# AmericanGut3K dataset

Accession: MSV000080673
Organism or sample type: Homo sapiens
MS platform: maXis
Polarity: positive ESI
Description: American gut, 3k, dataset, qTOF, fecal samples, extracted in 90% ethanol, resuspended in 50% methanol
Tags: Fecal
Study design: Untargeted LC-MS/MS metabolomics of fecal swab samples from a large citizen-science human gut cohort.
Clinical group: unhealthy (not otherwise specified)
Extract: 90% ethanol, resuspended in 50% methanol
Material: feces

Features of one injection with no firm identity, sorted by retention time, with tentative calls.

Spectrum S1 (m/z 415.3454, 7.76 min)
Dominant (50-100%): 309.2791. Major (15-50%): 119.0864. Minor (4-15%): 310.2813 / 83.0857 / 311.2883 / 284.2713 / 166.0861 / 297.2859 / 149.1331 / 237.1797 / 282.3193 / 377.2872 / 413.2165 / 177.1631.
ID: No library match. Formula: undetermined. Fragments with one fitting formula: 149.1331 C11H17+, 83.0857 C6H11+.

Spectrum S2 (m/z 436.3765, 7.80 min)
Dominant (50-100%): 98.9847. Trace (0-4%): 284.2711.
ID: The ion is C27H50NO3+. This scan alone may not settle the call. Much of the strong signal is not assigned to this ion.

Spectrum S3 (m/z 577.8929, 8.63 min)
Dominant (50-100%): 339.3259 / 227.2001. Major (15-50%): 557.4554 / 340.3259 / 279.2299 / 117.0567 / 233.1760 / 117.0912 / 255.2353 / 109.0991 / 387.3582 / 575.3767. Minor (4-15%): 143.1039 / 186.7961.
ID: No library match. Formula: undetermined. Fragments with one fitting formula: 117.0912 C6H13O2+.

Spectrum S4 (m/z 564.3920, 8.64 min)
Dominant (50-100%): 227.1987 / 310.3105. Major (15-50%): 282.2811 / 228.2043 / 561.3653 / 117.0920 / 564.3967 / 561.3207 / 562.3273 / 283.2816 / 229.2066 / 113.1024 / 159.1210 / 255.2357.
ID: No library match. Formula: undetermined.
